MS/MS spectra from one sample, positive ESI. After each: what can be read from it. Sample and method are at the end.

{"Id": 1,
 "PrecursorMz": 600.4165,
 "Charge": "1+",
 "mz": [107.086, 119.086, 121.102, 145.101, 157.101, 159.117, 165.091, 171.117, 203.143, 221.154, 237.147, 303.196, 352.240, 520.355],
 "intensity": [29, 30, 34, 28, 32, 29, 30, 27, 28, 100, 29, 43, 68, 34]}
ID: Low-mass fragments fit 171.117 C13H15+, 159.117 C12H15+, 157.101 C12H13+, 145.101 C11H13+, 121.102 C9H13+, 119.086 C9H11+, 107.086 C8H11+. Formula: undetermined. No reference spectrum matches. Eluted at 504 s.

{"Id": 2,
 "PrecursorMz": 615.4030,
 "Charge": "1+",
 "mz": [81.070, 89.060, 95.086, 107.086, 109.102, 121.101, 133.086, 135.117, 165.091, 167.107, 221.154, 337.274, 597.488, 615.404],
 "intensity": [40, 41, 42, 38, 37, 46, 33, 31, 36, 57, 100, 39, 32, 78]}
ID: Low-mass fragments fit 135.117 C10H15+, 133.086 C6H13O3+, 121.101 C9H13+, 109.102 C8H13+, 107.086 C8H11+, 95.086 C7H11+, 89.060 C4H9O2+, 81.070 C6H9+. Tentative formulas, best first: C33H60O8P+ 0.23. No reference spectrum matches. Eluted at 490 s.

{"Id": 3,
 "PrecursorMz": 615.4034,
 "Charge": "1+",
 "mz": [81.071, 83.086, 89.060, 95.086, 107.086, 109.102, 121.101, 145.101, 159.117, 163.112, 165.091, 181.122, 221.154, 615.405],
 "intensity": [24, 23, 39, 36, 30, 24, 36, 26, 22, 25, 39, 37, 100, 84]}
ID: Low-mass fragments fit 163.112 C11H15O+, 159.117 C12H15+, 145.101 C11H13+, 121.101 C9H13+, 109.102 C8H13+, 107.086 C8H11+, 95.086 C7H11+, 89.060 C4H9O2+. Formula: undetermined. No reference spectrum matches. Eluted at 499 s.

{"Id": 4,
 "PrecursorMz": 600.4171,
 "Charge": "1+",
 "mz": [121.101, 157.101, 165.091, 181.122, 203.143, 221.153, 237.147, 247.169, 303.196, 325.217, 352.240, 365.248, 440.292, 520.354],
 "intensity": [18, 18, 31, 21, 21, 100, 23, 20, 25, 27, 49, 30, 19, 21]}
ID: Low-mass fragments fit 157.101 C12H13+, 121.101 C9H13+. Formula: undetermined. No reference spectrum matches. Eluted at 496 s.

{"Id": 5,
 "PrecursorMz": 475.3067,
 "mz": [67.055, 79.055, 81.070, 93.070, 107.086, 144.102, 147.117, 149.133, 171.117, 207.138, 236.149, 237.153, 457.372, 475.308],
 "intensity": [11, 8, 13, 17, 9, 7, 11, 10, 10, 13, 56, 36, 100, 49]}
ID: Tentative composition C28H43O6+. This ion alone may not settle the call. Eluted at 508 s.

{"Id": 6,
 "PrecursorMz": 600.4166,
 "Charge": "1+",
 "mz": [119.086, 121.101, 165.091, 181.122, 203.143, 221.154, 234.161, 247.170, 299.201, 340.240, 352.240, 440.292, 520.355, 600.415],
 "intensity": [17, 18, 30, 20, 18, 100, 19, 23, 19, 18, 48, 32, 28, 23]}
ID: Low-mass fragments fit 121.101 C9H13+, 119.086 C9H11+. Formula: undetermined. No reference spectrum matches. Eluted at 501 s.

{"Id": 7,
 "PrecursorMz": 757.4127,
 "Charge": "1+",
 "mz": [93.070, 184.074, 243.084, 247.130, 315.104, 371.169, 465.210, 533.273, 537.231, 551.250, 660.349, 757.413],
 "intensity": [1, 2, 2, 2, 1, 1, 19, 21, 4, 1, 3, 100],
 "assignment": ["C7H9+", "C9H12O4+•", "C9H16NaO6+", "C13H20NaO3+", "", "C16H28NaO8+", "C22H34NaO9+", "C27H42NaO9+", "C25H38NaO11+", "C28H39O11+", "C34H53NaO11+•", "precursor"]}
ID: Tentative composition C40H62NaO12+. Confidence 0.61. Eluted at 507 s.

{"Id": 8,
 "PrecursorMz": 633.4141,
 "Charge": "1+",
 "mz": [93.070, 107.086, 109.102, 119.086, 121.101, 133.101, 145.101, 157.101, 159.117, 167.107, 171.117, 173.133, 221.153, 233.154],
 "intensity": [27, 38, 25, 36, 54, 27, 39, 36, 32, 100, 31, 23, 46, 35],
 "assignment": ["C7H9+", "C8H11+", "C8H13+", "C9H11+", "C9H13+", "C10H13+", "C11H13+", "C12H13+", "C12H15+", "C10H15O2+", "C13H15+", "C13H17+", "C14H21O2+", "C15H21O2+"]}
ID: Tentative composition C40H57O6+. Confidence 0.64. Eluted at 489 s.

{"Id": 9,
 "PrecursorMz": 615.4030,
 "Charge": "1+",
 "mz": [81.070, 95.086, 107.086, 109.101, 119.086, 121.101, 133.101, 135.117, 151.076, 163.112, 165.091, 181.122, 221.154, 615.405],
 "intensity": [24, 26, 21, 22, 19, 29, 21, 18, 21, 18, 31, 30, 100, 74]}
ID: Low-mass fragments fit 163.112 C11H15O+, 151.076 C9H11O2+, 135.117 C10H15+, 133.101 C10H13+, 121.101 C9H13+, 119.086 C9H11+, 109.101 C8H13+, 107.086 C8H11+, 95.086 C7H11+, 81.070 C6H9+. Formula: undetermined. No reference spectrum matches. Eluted at 498 s.

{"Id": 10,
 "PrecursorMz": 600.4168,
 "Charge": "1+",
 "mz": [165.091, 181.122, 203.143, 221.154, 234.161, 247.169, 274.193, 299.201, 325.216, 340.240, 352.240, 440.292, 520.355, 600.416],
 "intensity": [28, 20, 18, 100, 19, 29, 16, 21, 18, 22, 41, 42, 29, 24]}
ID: Tentative formulas, best first: C36H59NO4P+ 0.14. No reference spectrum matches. Eluted at 499 s.

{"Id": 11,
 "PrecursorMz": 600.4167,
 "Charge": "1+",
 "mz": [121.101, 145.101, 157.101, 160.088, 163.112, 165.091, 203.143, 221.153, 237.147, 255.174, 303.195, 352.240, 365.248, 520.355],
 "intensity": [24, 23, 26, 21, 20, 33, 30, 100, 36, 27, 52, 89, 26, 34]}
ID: Low-mass fragments fit 163.112 C11H15O+, 157.101 C12H13+, 145.101 C11H13+, 121.101 C9H13+. Formula: undetermined. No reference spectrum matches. Eluted at 492 s.

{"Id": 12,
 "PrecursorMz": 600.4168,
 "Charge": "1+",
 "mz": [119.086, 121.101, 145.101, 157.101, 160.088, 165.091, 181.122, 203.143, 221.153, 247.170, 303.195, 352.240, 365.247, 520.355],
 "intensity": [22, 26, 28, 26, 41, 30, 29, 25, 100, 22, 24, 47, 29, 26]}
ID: Low-mass fragments fit 157.101 C12H13+, 145.101 C11H13+, 121.101 C9H13+, 119.086 C9H11+. Tentative formulas, best first: C36H59NO4P+ 0.12. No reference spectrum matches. Eluted at 494 s.

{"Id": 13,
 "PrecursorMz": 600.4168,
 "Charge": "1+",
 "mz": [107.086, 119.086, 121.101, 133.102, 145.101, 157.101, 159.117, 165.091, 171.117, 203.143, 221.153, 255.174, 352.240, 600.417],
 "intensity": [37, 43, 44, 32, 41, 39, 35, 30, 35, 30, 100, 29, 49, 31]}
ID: Low-mass fragments fit 171.117 C13H15+, 159.117 C12H15+, 157.101 C12H13+, 145.101 C11H13+, 133.102 C10H13+, 121.101 C9H13+, 119.086 C9H11+, 107.086 C8H11+. Tentative formulas, best first: C36H59NO4P+ 0.09. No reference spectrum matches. Eluted at 505 s.

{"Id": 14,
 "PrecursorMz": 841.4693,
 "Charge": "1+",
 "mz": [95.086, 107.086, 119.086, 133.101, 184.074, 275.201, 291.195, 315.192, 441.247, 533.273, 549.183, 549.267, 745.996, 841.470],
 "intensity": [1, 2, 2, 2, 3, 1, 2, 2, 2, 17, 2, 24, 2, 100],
 "assignment": ["C7H11+", "C8H11+", "C9H11+", "C10H13+", "C9H12O4+•", "C18H27O2+", "C18H27O3+", "", "C21H38NaO8+", "C27H42NaO9+", "", "C27H42NaO10+", "", "precursor"]}
ID: Tentative composition C45H70NaO13+. Confidence 0.66. Eluted at 494 s.

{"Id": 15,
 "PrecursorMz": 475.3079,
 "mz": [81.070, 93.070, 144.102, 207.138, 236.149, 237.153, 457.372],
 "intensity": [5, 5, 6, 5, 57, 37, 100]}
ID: Low-mass fragments fit 144.102 C7H14NO2+, 93.070 C7H9+. Formula: undetermined. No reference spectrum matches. Eluted at 506 s.

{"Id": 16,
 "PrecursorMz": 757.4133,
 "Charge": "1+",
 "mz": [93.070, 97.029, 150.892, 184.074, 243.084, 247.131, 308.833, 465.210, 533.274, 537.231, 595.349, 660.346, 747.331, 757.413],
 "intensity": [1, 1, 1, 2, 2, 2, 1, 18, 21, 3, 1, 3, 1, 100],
 "assignment": ["C7H9+", "C5H5O2+", "", "", "C9H16NaO6+", "C13H20NaO3+", "", "C22H34NaO9+", "C27H42NaO9+", "C25H38NaO11+", "C32H51O10+", "", "", "precursor"]}
ID: Tentative composition C40H62NaO12+. Confidence 0.61. Eluted at 508 s.

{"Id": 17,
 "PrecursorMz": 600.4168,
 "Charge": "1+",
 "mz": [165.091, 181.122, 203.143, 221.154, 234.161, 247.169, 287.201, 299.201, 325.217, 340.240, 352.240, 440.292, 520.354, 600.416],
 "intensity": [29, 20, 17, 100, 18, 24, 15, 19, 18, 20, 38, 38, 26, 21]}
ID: Formula: undetermined. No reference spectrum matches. Eluted at 498 s.

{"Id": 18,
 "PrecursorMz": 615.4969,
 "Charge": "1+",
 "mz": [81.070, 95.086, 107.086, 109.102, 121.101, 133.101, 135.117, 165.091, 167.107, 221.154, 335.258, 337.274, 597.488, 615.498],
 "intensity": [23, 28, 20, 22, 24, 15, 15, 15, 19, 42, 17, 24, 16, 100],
 "assignment": ["C6H9+", "C7H11+", "C8H11+", "C8H13+", "C9H13+", "C10H13+", "C10H15+", "C10H13O2+", "C10H15O2+", "C14H21O2+", "C21H35O3+", "C21H37O3+", "C39H65O4+ (H2O lost)", "precursor"]}
ID: Tentative composition C39H67O5+. Confidence 0.76. Eluted at 492 s.

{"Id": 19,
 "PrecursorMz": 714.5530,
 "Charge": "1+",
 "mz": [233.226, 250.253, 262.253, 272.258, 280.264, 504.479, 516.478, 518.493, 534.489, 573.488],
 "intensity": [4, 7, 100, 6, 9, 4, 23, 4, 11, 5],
 "assignment": ["C17H29+", "C17H32N+", "C18H32N+", "C16H34NO2+", "C18H34NO+", "C33H62NO2+", "C34H62NO2+", "C34H64NO2+", "C34H64NO3+", "C37H65O4+"]}
ID: Tentatively the lipid HexCer 34:2;O3 (C40H75NO9, [M+H]+). Confidence 0.63. Eluted at 505 s.

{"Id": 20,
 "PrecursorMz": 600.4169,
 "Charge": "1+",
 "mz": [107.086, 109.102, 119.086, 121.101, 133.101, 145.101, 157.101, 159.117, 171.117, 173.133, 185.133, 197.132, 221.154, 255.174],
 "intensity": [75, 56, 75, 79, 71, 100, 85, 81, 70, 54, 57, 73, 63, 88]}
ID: Low-mass fragments fit 173.133 C13H17+, 171.117 C13H15+, 159.117 C12H15+, 157.101 C12H13+, 145.101 C11H13+, 133.101 C10H13+, 121.101 C9H13+, 119.086 C9H11+, 109.102 C8H13+, 107.086 C8H11+. Tentative formulas, best first: C36H59NO4P+ 0.14. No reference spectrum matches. Eluted at 488 s.

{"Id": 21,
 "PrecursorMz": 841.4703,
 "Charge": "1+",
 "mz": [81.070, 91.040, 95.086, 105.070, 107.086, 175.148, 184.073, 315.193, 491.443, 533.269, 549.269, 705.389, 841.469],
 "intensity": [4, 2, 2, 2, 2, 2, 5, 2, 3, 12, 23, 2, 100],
 "assignment": ["C6H9+", "C3H7O3+", "C7H11+", "C8H9+", "C8H11+", "C13H19+", "C9H12O4+•", "C18H28NaO3+", "", "", "C27H42NaO10+", "", "precursor"]}
ID: Tentative composition C45H70NaO13+. Confidence 0.66. Eluted at 497 s.

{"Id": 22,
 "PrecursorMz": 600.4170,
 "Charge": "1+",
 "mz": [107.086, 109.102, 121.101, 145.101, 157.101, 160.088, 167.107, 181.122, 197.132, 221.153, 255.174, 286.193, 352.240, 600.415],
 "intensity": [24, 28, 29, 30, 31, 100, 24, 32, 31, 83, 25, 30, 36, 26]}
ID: Low-mass fragments fit 157.101 C12H13+, 145.101 C11H13+, 121.101 C9H13+, 109.102 C8H13+, 107.086 C8H11+. Formula: undetermined. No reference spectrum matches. Eluted at 493 s.

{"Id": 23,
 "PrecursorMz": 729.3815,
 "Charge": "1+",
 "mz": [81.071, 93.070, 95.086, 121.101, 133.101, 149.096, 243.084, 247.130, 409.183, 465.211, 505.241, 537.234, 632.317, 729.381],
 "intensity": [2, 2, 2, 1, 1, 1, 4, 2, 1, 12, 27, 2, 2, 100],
 "assignment": ["C6H9+", "C7H9+", "C7H11+", "C9H13+", "C10H13+", "C10H13O+", "C9H16NaO6+", "C13H20NaO3+", "", "C22H34NaO9+", "C25H38NaO9+", "C27H37O11+", "", "precursor"]}
ID: Tentative composition C38H58NaO12+. Confidence 0.80. Eluted at 488 s.

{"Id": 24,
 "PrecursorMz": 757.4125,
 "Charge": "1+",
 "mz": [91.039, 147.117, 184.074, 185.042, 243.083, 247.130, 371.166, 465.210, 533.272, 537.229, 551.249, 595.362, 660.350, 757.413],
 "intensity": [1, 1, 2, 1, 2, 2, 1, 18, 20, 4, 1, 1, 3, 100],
 "assignment": ["C3H7O3+", "C11H15+", "C9H12O4+•", "C6H10NaO5+", "C9H16NaO6+", "C13H20NaO3+", "", "C22H34NaO9+", "C27H42NaO9+", "", "C28H39O11+", "C34H52NaO7+", "", "precursor"]}
ID: Tentative composition C40H62NaO12+. Confidence 0.61. Eluted at 506 s.

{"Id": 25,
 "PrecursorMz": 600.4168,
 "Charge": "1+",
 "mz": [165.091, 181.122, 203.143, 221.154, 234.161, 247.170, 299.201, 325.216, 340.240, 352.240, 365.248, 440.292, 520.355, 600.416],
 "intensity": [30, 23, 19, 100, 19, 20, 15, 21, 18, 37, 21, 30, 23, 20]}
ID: Tentative formulas, best first: C36H59NO4P+ 0.11. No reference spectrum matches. Eluted at 497 s.

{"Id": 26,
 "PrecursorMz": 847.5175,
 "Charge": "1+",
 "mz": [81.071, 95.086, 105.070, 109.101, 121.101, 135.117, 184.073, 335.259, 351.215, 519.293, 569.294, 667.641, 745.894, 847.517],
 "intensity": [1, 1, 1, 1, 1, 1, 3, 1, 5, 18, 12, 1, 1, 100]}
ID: Low-mass fragments fit 135.117 C10H15+, 121.101 C9H13+. Formula: undetermined. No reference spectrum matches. Eluted at 497 s.

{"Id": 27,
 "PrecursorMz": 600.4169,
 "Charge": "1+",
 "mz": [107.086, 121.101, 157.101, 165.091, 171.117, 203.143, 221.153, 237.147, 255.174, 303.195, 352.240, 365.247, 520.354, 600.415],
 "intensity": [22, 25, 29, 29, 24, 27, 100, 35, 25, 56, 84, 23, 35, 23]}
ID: Low-mass fragments fit 171.117 C13H15+, 165.091 C10H13O2+, 157.101 C12H13+, 121.101 C9H13+, 107.086 C8H11+. Formula: undetermined. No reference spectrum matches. Eluted at 491 s.

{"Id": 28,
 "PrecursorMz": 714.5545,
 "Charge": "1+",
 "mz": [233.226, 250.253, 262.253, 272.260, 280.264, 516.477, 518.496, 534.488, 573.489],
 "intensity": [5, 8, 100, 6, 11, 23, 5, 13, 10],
 "assignment": ["C17H29+", "C17H32N+", "C18H32N+", "", "C18H34NO+", "C34H62NO2+", "", "C34H64NO3+", "C37H65O4+"]}
ID: Tentatively the lipid HexCer 34:2;O3 (C40H75NO9, [M+H]+). Confidence 0.63. Eluted at 509 s.

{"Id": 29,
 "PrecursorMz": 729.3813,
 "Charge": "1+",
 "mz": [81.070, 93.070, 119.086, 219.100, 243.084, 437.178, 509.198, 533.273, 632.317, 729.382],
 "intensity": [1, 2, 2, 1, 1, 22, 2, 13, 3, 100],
 "assignment": ["C6H9+", "C7H9+", "C9H11+", "C11H16NaO3+", "C9H16NaO6+", "C20H30NaO9+", "", "C27H42NaO9+", "C32H49NaO11+•", "precursor"]}
ID: Tentative composition C38H58NaO12+. Confidence 0.71. Eluted at 491 s.

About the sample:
Species named by the depositors: Viridiplantae
Mass spectrometer: Orbitrap Fusion
Study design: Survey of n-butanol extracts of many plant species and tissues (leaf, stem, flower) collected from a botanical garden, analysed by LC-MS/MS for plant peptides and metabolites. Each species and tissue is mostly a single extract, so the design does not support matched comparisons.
Setting: botanical garden, adult live plants
Title: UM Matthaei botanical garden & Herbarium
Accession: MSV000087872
